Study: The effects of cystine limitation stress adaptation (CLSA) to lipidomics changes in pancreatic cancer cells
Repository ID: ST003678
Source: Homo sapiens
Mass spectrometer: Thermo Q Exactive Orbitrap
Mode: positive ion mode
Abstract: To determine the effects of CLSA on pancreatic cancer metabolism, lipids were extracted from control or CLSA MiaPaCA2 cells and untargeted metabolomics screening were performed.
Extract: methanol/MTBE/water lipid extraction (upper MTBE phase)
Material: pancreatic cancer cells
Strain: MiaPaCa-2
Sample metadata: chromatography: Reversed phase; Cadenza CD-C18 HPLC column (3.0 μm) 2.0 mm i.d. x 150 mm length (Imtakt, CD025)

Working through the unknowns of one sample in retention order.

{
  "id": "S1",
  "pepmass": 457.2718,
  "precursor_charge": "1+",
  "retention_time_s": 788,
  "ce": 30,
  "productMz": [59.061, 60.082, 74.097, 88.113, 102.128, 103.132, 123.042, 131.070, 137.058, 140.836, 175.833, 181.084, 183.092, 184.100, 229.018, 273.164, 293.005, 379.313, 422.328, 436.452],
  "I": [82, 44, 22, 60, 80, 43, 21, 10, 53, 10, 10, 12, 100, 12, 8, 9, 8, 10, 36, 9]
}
Fragments with one fitting formula: 102.128 C6H16N+, 88.113 C5H14N+, 74.097 C4H12N+, 60.082 C3H10N+.

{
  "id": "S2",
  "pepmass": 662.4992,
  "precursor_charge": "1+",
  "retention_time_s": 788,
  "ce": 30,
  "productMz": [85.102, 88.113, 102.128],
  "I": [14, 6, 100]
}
Fragments with one fitting formula: 102.128 C6H16N+, 88.113 C5H14N+, 85.102 C6H13+.

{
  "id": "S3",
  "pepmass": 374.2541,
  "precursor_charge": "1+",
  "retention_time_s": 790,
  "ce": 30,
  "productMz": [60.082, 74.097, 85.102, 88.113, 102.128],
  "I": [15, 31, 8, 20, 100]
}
Ion formula probably C19H36NO6+.
Peak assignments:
  60.082 C3H10N+
  74.097 C4H12N+
  85.102 C6H13+
  88.113 C5H14N+
  102.128 C6H16N+

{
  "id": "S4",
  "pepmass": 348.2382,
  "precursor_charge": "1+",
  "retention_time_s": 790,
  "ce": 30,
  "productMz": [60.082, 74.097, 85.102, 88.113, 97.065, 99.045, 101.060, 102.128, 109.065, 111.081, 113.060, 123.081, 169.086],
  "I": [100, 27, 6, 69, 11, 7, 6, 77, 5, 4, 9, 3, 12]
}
Ion formula probably C17H34NO6+.
Peak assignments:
  85.102 C6H13+
  97.065 C6H9O+
  99.045 C5H7O2+
  101.060 C5H9O2+
  109.065 C7H9O+
  113.060 C6H9O2+
  169.086 C9H13O3+

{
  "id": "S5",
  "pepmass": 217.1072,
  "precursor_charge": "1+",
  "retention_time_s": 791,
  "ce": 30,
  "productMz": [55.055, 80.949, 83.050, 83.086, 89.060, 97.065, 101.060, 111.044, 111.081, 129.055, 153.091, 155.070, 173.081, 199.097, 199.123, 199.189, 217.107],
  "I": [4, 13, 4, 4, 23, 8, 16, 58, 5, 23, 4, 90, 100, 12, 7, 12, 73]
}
[M+H]+ of C10H16O5; a weak lead is Lactone G (AA-DEG), O=C1CCCCC(=O)OCCOCCO1 or something close to it.
Peak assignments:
  55.055 C4H7+
  83.050 C5H7O+
  89.060 C4H9O2+
  97.065 C6H9O+
  101.060 C5H9O2+
  111.044 C6H7O2+
  111.081 C7H11O+
  129.055 C6H9O3+ loss of C4H8O2
  155.070 C8H11O3+ loss of C2H6O2
  173.081 C8H13O4+ loss of C2H4O
  199.097 C10H15O4+ loss of H2O
  217.107 precursor
Ranked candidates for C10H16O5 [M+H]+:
  Lactone G (AA-DEG), O=C1CCCCC(=O)OCCOCCO1: 30%
  none of these: 70%

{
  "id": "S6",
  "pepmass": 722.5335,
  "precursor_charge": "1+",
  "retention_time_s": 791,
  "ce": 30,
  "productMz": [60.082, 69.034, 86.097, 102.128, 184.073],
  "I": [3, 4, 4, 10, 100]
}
Tentatively the lipid PC 30:0;O (C38H76NO9P, [M+H]+).
Peak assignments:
  69.034 C4H5O+
  102.128 C6H16N+
  184.073 C5H15NO4P+

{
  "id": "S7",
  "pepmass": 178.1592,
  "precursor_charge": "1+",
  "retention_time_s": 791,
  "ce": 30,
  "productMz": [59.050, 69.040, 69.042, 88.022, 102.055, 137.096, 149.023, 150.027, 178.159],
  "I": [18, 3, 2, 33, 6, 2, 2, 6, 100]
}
Ion formula probably C12H20N+. The call may need more than this one scan.

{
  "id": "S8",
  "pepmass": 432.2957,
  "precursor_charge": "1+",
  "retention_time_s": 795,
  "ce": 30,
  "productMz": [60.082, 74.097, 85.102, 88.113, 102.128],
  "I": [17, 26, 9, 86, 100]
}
Ion formula probably C22H42NO7+.
Peak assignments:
  85.102 C6H13+
